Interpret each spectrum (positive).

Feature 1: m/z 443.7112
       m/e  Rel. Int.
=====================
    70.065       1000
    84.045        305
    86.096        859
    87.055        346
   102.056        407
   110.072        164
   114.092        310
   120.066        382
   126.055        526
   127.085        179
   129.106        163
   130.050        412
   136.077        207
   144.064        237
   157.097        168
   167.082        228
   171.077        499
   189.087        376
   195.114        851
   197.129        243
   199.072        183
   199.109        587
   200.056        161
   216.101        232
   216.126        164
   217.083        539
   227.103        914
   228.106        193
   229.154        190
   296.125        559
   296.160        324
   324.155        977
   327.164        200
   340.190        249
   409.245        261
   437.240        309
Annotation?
By mass alone: 167.082 C8H11N2O2+, 157.097 C7H13N2O2+, 130.050 C5H8NO3+, 126.055 C6H8NO2+, 120.066 C4H10NO3+, 114.092 C6H12NO+, 87.055 C3H7N2O+, 86.096 C5H12N+, 84.045 C4H6NO+, 70.065 C4H8N+. No formula scored well. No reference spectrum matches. Eluted at 152 s.

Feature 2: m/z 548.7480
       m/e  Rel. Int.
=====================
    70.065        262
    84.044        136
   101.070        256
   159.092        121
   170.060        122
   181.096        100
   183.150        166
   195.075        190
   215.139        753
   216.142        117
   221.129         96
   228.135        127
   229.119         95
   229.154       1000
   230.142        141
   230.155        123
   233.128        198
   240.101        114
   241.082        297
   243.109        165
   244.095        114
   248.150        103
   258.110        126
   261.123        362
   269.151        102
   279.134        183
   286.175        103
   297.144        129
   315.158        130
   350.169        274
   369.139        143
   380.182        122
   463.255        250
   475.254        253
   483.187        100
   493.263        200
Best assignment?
By mass alone: 101.070 C4H9N2O+, 84.044 C4H6NO+, 70.065 C4H8N+. No formula scored well. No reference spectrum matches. Eluted at 159 s.

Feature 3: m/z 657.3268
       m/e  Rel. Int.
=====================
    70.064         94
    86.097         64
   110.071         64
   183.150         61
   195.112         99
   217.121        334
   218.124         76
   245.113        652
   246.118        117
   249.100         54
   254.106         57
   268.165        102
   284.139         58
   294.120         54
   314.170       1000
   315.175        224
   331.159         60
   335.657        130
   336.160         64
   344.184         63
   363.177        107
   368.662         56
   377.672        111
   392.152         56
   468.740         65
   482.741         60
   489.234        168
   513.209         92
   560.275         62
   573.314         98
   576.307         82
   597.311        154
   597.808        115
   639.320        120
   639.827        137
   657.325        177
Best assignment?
By mass alone: 110.071 C5H8N3+, 86.097 C5H12N+. No formula scored well. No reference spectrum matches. Eluted at 161 s.

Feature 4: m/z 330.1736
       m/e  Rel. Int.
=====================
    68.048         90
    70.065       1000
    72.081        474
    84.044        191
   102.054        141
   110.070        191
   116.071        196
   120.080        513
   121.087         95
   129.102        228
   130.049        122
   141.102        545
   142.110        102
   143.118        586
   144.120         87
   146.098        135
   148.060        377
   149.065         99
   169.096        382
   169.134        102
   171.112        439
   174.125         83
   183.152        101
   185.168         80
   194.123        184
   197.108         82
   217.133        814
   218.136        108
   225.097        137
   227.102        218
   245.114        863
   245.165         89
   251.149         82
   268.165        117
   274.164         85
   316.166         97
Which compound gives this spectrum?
By mass alone: 148.060 C5H10NO4+, 143.118 C7H15N2O+, 129.102 C6H13N2O+, 120.080 C8H10N+, 116.071 C5H10NO2+, 102.054 C4H8NO2+, 84.044 C4H6NO+, 72.081 C4H10N+, 70.065 C4H8N+. No formula scored well. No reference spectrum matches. Eluted at 176 s.

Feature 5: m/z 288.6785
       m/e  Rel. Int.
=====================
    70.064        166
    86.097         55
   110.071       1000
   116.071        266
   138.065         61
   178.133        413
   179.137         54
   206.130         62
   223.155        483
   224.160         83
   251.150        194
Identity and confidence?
By mass alone: 70.064 C4H8N+. No formula scored well. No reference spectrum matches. Eluted at 175 s.

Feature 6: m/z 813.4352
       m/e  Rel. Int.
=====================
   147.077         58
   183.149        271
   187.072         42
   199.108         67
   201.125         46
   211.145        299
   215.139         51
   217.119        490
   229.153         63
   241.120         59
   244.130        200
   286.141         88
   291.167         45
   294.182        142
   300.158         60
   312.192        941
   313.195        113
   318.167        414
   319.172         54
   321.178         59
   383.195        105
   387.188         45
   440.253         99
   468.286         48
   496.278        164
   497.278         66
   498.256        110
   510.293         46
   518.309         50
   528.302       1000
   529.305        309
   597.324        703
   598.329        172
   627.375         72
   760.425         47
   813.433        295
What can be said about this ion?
Likely formula C36H60N8O13 ([M+H]+, ion C36H61N8O13+). (p = 0.81). Eluted at 170 s.
Annotated peaks: 147.077 C5H11N2O3+ | 183.149 C10H19N2O+ | 199.108 C9H15N2O3+ | 215.139 C10H19N2O3+ | 217.119 C10H13N6+ | 241.120 C12H13N6+ | 286.141 C13H16N7O+ | 291.167 C12H19N8O+ | 294.182 C15H24N3O3+ | 383.195 C22H27N2O4+ | 468.286 C27H38N3O4+ | 510.293 C24H40N5O7+ | 813.433 C36H61N8O13+ (precursor)

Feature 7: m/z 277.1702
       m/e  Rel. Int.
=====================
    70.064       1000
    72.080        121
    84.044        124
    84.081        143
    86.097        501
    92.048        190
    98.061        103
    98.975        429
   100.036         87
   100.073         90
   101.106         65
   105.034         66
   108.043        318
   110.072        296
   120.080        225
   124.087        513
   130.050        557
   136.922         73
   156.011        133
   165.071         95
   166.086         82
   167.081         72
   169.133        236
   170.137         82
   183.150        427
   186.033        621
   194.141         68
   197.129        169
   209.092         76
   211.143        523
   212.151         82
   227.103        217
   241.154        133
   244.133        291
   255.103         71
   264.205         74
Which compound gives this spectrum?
By mass alone: 120.080 C8H10N+, 86.097 C5H12N+, 84.081 C5H10N+, 84.044 C4H6NO+, 72.080 C4H10N+. No formula scored well. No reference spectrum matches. Eluted at 157 s.

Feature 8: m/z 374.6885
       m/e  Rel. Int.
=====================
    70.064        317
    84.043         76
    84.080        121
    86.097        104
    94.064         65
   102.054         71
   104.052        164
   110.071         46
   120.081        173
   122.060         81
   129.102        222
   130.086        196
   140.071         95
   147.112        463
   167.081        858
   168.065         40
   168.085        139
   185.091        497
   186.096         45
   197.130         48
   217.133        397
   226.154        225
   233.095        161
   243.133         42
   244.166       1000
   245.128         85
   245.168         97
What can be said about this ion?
By mass alone: 147.112 C6H15N2O2+, 140.071 C7H10NO2+, 129.102 C6H13N2O+, 122.060 C7H8NO+, 120.081 C8H10N+, 102.054 C4H8NO2+, 86.097 C5H12N+, 84.080 C5H10N+. No formula scored well. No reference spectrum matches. Eluted at 164 s.

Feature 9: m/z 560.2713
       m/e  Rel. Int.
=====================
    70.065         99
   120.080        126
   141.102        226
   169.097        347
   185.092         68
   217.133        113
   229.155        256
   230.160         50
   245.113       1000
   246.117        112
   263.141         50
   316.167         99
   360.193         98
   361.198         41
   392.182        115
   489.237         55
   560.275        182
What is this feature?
Likely CC(N)C(=O)N1CCCC1C(=O)NC(Cc1ccccc1)C(=O)N1CCCC1C(=O)NC(CCC(=O)O)C(=O)O or a close isomer (C27H37N5O8, [M+H]+). Likely class: Polypeptides. (p = 0.75). Eluted at 162 s.
Annotated peaks: 70.065 C4H8N+ | 120.080 C8H10N+ | 141.102 C7H13N2O+ | 169.097 C8H13N2O2+ | 185.092 C8H13N2O3+ | 217.133 C13H17N2O+ | 229.155 C11H21N2O3+ | 245.113 C10H17N2O5+ | 392.182 C19H26N3O6+ | 560.275 C27H38N5O8+ (precursor)
Possible structures for C27H37N5O8 [M+H]+ (probability): 75% CC(N)C(=O)N1CCCC1C(=O)NC(Cc1ccccc1)C(=O)N1CCCC1C(=O)NC(CCC(=O)O)C(=O)O | 25% none of these

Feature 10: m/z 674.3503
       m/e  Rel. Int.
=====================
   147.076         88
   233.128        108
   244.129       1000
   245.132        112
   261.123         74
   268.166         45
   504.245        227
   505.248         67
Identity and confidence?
[M+H]+ of C32H47N7O9; a weak lead is CC(N)C(=O)NC(C(=O)N1CCCC1C(=O)NC(Cc1ccc(O)cc1)C(=O)N1CCCC1C(=O)NC(CCC(N)=O)C(=O)O)C(C)C or something close to it. (p = 0.51). Eluted at 150 s.
Annotated peaks: 147.076 C5H11N2O3+ | 233.128 C13H17N2O2+ | 244.129 C10H18N3O4+ | 261.123 C14H17N2O3+ | 268.166 C13H22N3O3+ | 504.245 C24H34N5O7+
Possible structures for C32H47N7O9 [M+H]+ (probability): 51% CC(N)C(=O)NC(C(=O)N1CCCC1C(=O)NC(Cc1ccc(O)cc1)C(=O)N1CCCC1C(=O)NC(CCC(N)=O)C(=O)O)C(C)C | 49% none of these

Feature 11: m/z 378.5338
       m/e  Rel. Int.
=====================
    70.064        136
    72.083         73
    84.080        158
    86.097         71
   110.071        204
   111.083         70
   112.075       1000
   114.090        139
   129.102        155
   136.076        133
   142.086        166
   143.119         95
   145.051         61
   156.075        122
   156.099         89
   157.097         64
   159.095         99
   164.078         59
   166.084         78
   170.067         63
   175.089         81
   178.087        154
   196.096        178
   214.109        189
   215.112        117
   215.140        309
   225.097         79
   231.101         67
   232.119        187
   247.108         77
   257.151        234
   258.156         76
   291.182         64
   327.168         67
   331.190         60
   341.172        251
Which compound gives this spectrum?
By mass alone: 157.097 C7H13N2O2+, 145.051 C7H5N4+, 129.102 C6H13N2O+, 112.075 C6H10NO+, 110.071 C5H8N3+, 86.097 C5H12N+, 84.080 C5H10N+, 70.064 C4H8N+. No formula scored well. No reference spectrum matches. Eluted at 151 s.

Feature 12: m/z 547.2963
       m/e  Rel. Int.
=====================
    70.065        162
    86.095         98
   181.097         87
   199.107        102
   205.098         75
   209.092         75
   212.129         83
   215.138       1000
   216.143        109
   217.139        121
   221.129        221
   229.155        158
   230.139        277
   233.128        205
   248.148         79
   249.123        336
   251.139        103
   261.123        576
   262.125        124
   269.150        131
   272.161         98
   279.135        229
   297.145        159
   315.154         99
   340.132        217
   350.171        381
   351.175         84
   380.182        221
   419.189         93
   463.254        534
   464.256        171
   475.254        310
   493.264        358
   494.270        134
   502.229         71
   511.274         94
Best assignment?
Mass differences fit 3 H2O to 493.264. By mass alone: 70.065 C4H8N+. No formula scored well. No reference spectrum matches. Eluted at 158 s.

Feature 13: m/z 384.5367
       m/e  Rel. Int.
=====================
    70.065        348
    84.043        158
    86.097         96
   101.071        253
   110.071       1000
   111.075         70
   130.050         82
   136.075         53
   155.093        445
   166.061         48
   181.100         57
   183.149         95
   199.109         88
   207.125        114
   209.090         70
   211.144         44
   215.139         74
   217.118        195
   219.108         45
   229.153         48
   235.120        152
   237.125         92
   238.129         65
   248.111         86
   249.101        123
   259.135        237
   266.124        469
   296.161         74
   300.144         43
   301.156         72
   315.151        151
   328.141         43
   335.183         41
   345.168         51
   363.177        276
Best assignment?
By mass alone: 136.075 C8H10NO+, 130.050 C5H8NO3+, 110.071 C5H8N3+, 101.071 C4H9N2O+, 86.097 C5H12N+, 70.065 C4H8N+. No formula scored well. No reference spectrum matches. Eluted at 164 s.

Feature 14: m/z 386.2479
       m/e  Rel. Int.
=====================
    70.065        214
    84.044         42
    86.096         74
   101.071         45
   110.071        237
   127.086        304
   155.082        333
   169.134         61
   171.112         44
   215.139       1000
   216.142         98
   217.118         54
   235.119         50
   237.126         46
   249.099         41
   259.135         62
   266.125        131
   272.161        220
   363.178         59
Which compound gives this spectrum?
Likely formula C18H32N4O5 ([M+H]+, ion C18H33N4O5+). Likely class: Polypeptides. The selected precursor is its M+1 isotope peak. (p = 0.91). Eluted at 152 s.

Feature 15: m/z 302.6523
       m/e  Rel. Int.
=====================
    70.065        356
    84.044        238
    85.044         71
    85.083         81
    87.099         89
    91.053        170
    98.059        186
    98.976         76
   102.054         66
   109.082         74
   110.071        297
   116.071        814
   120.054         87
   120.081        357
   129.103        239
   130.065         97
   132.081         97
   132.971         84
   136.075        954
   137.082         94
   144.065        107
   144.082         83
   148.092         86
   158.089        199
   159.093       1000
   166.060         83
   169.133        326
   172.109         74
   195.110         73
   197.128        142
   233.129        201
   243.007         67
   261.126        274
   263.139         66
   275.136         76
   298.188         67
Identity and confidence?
By mass alone: 84.044 C4H6NO+, 70.065 C4H8N+. No formula scored well. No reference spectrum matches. Eluted at 160 s.

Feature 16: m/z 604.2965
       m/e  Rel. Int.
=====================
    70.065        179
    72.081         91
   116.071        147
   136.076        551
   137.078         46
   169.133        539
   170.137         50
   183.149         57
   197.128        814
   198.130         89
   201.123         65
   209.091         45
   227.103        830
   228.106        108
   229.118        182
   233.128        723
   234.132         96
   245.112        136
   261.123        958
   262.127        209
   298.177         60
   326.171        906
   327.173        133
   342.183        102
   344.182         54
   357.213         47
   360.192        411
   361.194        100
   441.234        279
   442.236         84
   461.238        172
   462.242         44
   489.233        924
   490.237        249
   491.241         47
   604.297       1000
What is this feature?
Likely beta-casochemotide-1, CC(C)C(NC(=O)C1CCCN1C(=O)C(N)Cc1ccc(O)cc1)C(=O)NC(CCC(=O)O)C(=O)N1CCCC1C(=O)O or a close isomer (C29H41N5O9, [M+H]+). Likely class: Polypeptides. (p = 0.74). Eluted at 156 s.
Annotated peaks: 70.065 C4H8N+ | 72.081 C4H10N+ | 116.071 C5H10NO2+ | 136.076 C8H10NO+ | 169.133 C9H17N2O+ | 183.149 C10H19N2O+ | 197.128 C10H17N2O2+ | 201.123 C9H17N2O3+ | 209.091 C10H13N2O3+ | 227.103 C10H15N2O4+ | 229.118 C10H17N2O4+ | 233.128 C13H17N2O2+ | 245.112 C10H17N2O5+ | 261.123 C14H17N2O3+ | 298.177 C14H24N3O4+ | 326.171 C15H24N3O5+ | 342.183 C21H26O4+• | 344.182 C15H26N3O6+ | 360.192 C19H26N3O4+ | 441.234 C20H33N4O7+ | 461.238 C23H33N4O6+ | 489.233 C24H33N4O7+ | 604.297 C29H42N5O9+ (precursor)
Possible structures for C29H41N5O9 [M+H]+ (probability): 74% beta-casochemotide-1, CC(C)C(NC(=O)C1CCCN1C(=O)C(N)Cc1ccc(O)cc1)C(=O)NC(CCC(=O)O)C(=O)N1CCCC1C(=O)O | 26% none of these

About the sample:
Mass spectrometer: impact
Time: 72 h
Run type: medium control
Setting: static 24-well plate, 37 C
Medium: LB
Data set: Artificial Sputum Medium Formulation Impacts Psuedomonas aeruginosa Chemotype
